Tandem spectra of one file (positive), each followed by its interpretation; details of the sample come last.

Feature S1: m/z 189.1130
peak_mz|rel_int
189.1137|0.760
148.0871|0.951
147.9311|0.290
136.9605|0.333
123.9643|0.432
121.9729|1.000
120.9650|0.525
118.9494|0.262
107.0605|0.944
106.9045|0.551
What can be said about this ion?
The ion is C10H13N4+. A better scan would help confirm this. Some main peaks are unassigned, so the spectrum may be mixed. Observed at 410 s.

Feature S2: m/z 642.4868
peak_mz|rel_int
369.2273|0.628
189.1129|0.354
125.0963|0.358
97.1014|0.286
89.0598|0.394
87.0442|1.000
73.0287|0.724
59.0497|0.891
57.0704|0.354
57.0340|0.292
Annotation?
Small ions: 97.1014 C7H13+, 89.0598 C4H9O2+, 87.0442 C4H7O2+, 73.0287 C3H5O2+, 59.0497 C3H7O+, 57.0704 C4H9+, 57.0340 C3H5O+. Formula: undetermined. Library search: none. Observed at 411 s.

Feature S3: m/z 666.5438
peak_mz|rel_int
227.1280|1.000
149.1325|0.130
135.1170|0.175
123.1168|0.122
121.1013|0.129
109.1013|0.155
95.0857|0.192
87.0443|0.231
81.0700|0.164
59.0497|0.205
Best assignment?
Ranked ion formulas (unconfirmed): C43H72NO4+ (score 0.67, explains 100%). Top candidate: [M+NH4]+ of C43H68O4. If C43H72NO4+: peaks explained: 227.1280 C12H19O4+, 149.1325 C11H17+, 135.1170 C10H15+, 123.1168 C9H15+, 109.1013 C8H13+, 95.0857 C7H11+, 87.0443 C4H7O2+, 81.0700 C6H9+, 59.0497 C3H7O+. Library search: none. Observed at 412 s.

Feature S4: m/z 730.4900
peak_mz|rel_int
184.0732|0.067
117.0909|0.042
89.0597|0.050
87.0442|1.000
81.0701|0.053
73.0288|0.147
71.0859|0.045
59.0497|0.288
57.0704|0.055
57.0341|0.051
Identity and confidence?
Small ions: 87.0442 C4H7O2+, 81.0701 C6H9+, 73.0288 C3H5O2+, 59.0497 C3H7O+, 57.0704 C4H9+, 57.0341 C3H5O+. Ranked ion formulas (unconfirmed): C42H68NO9+ (score 0.27, explains 97%). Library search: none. Observed at 413 s.

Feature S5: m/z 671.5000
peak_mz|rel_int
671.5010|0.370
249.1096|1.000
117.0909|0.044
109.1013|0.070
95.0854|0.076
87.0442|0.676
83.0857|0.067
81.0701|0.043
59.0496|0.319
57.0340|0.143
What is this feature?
Small ions: 109.1013 C8H13+, 95.0854 C7H11+, 87.0442 C4H7O2+, 83.0857 C6H11+, 59.0496 C3H7O+, 57.0340 C3H5O+. Formula: undetermined. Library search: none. Observed at 413 s.

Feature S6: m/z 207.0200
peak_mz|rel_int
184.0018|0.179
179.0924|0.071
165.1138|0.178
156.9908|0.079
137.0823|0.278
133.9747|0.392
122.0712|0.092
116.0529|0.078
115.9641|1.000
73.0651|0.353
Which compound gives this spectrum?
Formula: undetermined. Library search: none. Observed at 415 s.

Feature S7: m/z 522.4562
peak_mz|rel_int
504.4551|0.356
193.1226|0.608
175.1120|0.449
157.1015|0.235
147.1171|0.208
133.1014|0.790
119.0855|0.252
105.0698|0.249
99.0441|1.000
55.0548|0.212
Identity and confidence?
Small ions: 157.1015 C12H13+, 147.1171 C11H15+, 119.0855 C9H11+, 105.0698 C8H9+, 99.0441 C5H7O2+, 55.0548 C4H7+. Formula: undetermined. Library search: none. Observed at 415 s.

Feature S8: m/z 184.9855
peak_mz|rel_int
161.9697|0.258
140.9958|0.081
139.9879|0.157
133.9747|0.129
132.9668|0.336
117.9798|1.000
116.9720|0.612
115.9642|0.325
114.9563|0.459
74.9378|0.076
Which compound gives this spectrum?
Reads as inorganic or metal-containing ion. Estimated probability 0.80. Observed at 415 s.

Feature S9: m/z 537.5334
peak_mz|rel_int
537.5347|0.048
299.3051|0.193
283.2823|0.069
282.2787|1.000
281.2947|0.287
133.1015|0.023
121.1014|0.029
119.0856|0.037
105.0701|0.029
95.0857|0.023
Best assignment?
Likely N-[2-(hexadecanoylamino)ethyl]hexadecanamide, CCCCCCCCCCCCCCCC(=O)NCCNC(=O)CCCCCCCCCCCCCCC or a close isomer (C34H68N2O2, [M+H]+). Estimated probability 0.72. Observed at 416 s.
Peak assignments: 537.5347: C34H69N2O2+ precursor; 299.3051: C18H39N2O+; 282.2787: C18H36NO+; 281.2947: C18H37N2+
Ranked candidates for C34H68N2O2 [M+H]+: N-[2-(hexadecanoylamino)ethyl]hexadecanamide, CCCCCCCCCCCCCCCC(=O)NCCNC(=O)CCCCCCCCCCCCCCC (72%); none of these (28%)

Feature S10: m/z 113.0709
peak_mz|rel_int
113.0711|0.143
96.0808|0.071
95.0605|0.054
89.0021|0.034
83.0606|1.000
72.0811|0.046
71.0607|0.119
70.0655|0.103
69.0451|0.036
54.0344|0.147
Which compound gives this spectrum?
C5H9N2O+; most likely C5H8N2O as [M+H]+. No structure assigned. Estimated probability 0.77. Observed at 416 s.
Peak assignments: 113.0711: C5H9N2O+ precursor; 95.0605: C5H7N2+ loss of H2O; 83.0606: C4H7N2+ loss of CH2O; 71.0607: C3H7N2+ loss of C2H2O; 70.0655: C4H8N+ loss of HNCO; 54.0344: C3H4N+ loss of C2H5NO

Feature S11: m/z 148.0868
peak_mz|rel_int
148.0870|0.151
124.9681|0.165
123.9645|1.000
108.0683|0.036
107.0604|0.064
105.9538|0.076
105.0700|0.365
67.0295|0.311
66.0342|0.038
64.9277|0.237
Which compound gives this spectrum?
Ion formula probably C8H10N3+. Some main peaks are unassigned, so the spectrum may be mixed. Observed at 420 s.

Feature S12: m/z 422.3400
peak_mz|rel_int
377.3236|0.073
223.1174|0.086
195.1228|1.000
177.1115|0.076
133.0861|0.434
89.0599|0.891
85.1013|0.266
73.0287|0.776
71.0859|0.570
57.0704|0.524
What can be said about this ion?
Small ions: 89.0599 C4H9O2+, 85.1013 C6H13+, 73.0287 C3H5O2+, 71.0859 C5H11+, 57.0704 C4H9+. Formula: undetermined. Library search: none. Observed at 420 s.

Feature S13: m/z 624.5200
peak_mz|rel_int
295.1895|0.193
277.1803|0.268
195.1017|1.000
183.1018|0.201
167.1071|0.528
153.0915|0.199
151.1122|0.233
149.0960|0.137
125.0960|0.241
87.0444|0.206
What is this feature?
Ion formula probably C37H70NO6+. Estimated probability 0.52. Observed at 420 s.
Peak assignments: 295.1895: C17H27O4+; 277.1803: C17H25O3+; 195.1017: C11H15O3+; 183.1018: C10H15O3+; 167.1071: C10H15O2+; 153.0915: C9H13O2+; 151.1122: C10H15O+; 149.0960: C10H13O+; 87.0444: C4H7O2+

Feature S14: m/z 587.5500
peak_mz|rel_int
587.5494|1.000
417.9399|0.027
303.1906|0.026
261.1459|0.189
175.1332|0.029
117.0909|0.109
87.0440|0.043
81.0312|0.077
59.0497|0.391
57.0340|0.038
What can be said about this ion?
[M+Na]+ of C36H72N2O2; a weak lead is N-[2-(hexadecanoylamino)ethyl]octadecanamide, CCCCCCCCCCCCCCCCCC(=O)NCCNC(=O)CCCCCCCCCCCCCCC or something close to it. Another ion of the same compound would help confirm this. Estimated probability 0.52. Observed at 423 s.
Peak assignments: 587.5494: C36H72N2NaO2+ precursor; 117.0909: C6H13O2+; 87.0440: C4H7O2+; 81.0312: C3H6NaO+; 59.0497: C3H7O+; 57.0340: C3H5O+

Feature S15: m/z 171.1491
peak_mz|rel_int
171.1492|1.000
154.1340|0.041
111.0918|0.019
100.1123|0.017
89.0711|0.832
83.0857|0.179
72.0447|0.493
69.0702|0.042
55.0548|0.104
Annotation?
C9H19N2O+; most likely C9H18N2O as [M+H]+. No structure assigned. Estimated probability 0.90. Observed at 423 s.
Peak assignments: 171.1492: C9H19N2O+ precursor; 89.0711: C3H9N2O+ loss of C6H10; 83.0857: C6H11+ loss of C3H8N2O; 72.0447: C3H6NO+ loss of C6H13N; 69.0702: C5H9+ loss of C4H10N2O; 55.0548: C4H7+ loss of C5H12N2O
Ranked candidates for C9H18N2O [M+H]+: 3-Cyclohexyl-1,1-dimethylurea, CN(C)C(=O)NC1CCCCC1 (28%); none of these (72%)

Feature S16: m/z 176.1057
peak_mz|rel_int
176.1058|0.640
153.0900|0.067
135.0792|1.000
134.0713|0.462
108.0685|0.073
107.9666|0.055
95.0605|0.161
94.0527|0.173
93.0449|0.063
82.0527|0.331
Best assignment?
Ion formula probably C11H14NO+. Another ion of the same compound would help confirm this. Observed at 426 s.

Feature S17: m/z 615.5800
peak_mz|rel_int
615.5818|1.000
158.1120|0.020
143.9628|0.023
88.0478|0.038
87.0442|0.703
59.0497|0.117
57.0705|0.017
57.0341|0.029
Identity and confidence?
Likely CCCCCCCCCCCCCCCCCC(=O)NCCNC(=O)CCCCCCCCCCCCCCCCC or a close isomer (C38H76N2O2, [M+Na]+). Another ion of the same compound would help confirm this. Estimated probability 0.71. Observed at 427 s.
Peak assignments: 615.5818: C38H76N2NaO2+ precursor; 87.0442: C4H7O2+; 59.0497: C3H7O+; 57.0341: C3H5O+

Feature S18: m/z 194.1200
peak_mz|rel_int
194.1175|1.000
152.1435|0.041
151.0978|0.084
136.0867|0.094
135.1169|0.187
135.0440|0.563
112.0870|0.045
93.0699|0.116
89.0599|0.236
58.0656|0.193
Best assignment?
C11H16NO2+; most likely C11H15NO2 as [M+H]+. No structure assigned. Estimated probability 0.82. Observed at 428 s.
Peak assignments: 194.1175: C11H16NO2+ precursor; 135.1169: C10H15+ loss of CHNO2; 135.0440: C8H7O2+ loss of C3H9N; 93.0699: C7H9+ loss of C4H7NO2; 58.0656: C3H8N+ loss of C8H8O2

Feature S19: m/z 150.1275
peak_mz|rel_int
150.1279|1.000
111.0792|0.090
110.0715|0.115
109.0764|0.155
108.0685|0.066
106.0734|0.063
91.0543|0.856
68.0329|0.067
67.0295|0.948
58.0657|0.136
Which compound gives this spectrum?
The ion is C10H16N+. Observed at 428 s.

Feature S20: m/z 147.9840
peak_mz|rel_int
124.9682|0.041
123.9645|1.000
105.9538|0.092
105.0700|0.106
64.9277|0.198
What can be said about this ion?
Reads as inorganic or metal-containing ion. Estimated probability 0.80. Observed at 430 s.

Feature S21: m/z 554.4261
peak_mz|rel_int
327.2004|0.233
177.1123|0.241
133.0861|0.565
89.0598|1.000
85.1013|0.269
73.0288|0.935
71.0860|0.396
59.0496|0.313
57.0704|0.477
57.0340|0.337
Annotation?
C28H60NO9+; most likely C28H56O9 as [M+NH4]+. No structure assigned. A better scan would help confirm this. Estimated probability 0.89. Observed at 431 s.
Peak assignments: 327.2004: C14H31O8+; 177.1123: C8H17O4+; 89.0598: C4H9O2+; 85.1013: C6H13+; 73.0288: C3H5O2+; 71.0860: C5H11+; 59.0496: C3H7O+; 57.0704: C4H9+; 57.0340: C3H5O+
Ranked candidates for C28H56O9 [M+NH4]+: CCCCCCCCCCCCCC(=O)OCCOCCOCCOCCOCCOCCOCCO (23%); none of these (77%)

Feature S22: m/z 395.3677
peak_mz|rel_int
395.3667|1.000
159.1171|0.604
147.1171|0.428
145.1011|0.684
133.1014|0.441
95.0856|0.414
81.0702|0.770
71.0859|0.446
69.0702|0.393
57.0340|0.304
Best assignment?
C29H47+; most likely C29H50O2 as [M+H-2H2O]+. No structure assigned. Class: Steroids and steroid derivatives. Estimated probability 0.84. Observed at 435 s.
Peak assignments: 395.3667: C29H47+ precursor; 159.1171: C12H15+; 147.1171: C11H15+; 145.1011: C11H13+; 95.0856: C7H11+; 81.0702: C6H9+; 71.0859: C5H11+; 69.0702: C5H9+

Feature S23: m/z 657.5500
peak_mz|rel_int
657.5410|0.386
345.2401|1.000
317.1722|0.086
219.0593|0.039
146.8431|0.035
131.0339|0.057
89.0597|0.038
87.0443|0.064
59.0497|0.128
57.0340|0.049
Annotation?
Small ions: 87.0443 C4H7O2+, 59.0497 C3H7O+. Formula: undetermined. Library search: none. Observed at 435 s.

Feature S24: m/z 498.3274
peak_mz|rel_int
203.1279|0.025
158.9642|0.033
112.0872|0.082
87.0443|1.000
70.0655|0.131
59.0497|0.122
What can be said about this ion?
C23H48NO10+; most likely C23H44O10 as [M+NH4]+. No structure assigned. A better scan would help confirm this. Estimated probability 0.76. Observed at 436 s.
Peak assignments: 87.0443: C4H7O2+; 59.0497: C3H7O+
Ranked candidates for C23H44O10 [M+NH4]+: CC(COC(C)COC(C)COC(C)COC(C)COC(C)COC(C)COC=O)OC=O (in silico) (12%); none of these (88%)

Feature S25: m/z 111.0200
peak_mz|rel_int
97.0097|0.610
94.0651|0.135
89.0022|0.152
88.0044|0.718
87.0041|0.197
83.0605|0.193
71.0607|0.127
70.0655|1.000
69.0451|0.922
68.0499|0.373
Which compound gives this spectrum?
Formula: undetermined. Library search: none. Observed at 437 s.

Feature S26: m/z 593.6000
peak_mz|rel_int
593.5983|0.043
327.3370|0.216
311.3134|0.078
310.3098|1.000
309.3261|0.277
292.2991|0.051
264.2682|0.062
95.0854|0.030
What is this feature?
Likely CCCCCCCCCCCCCCCCCC(=O)NCCNC(=O)CCCCCCCCCCCCCCCCC or a close isomer (C38H76N2O2, [M+H]+). Estimated probability 0.75. Observed at 437 s.
Peak assignments: 593.5983: C38H77N2O2+ precursor; 327.3370: C20H43N2O+; 310.3098: C20H40NO+; 309.3261: C20H41N2+; 292.2991: C20H38N+; 264.2682: C18H34N+
Ranked candidates for C38H76N2O2 [M+H]+: CCCCCCCCCCCCCCCCCC(=O)NCCNC(=O)CCCCCCCCCCCCCCCCC (75%); none of these (25%)

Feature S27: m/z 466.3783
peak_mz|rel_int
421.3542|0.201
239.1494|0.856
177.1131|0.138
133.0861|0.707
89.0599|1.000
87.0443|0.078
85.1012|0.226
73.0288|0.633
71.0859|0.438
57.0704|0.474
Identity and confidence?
Small ions: 89.0599 C4H9O2+, 87.0443 C4H7O2+, 85.1012 C6H13+, 73.0288 C3H5O2+, 71.0859 C5H11+, 57.0704 C4H9+. Formula: undetermined. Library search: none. Observed at 438 s.

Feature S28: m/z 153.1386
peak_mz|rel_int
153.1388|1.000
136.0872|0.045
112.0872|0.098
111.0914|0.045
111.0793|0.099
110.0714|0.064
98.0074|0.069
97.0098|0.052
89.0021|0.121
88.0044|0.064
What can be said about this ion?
The ion is C9H17N2+. Another ion of the same compound would help confirm this. Observed at 438 s.

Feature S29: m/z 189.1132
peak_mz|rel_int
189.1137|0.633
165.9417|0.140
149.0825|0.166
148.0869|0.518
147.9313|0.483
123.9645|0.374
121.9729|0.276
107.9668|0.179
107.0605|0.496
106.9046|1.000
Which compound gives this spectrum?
Ion formula probably C10H13N4+. This spectrum alone may not be enough to confirm it. Some main peaks are unassigned, so the spectrum may be mixed. Observed at 438 s.

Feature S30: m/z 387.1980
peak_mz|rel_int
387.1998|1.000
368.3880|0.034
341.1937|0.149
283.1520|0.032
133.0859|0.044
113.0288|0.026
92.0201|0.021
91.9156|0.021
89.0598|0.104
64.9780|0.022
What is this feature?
C17H32NaO8+; most likely C17H32O8 as [M+Na]+. No structure assigned. Another ion of the same compound would help confirm this. Estimated probability 0.80. Observed at 441 s.
Peak assignments: 387.1998: C17H32NaO8+ precursor; 341.1937: C16H30NaO6+ loss of CH2O2; 283.1520: C13H24NaO5+ loss of C4H8O3; 89.0598: C4H9O2+

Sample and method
Species: Homo sapiens
Acquired on: Q Exactive
Preparation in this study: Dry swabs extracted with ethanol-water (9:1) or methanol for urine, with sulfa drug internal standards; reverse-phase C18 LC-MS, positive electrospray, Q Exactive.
Sample: method: C18 positive ESI, Q Exactive; material: vagina; clinical group: healthy; extract: ethanol-water (9:1)
Project: Amerindians UrbanizationGradient
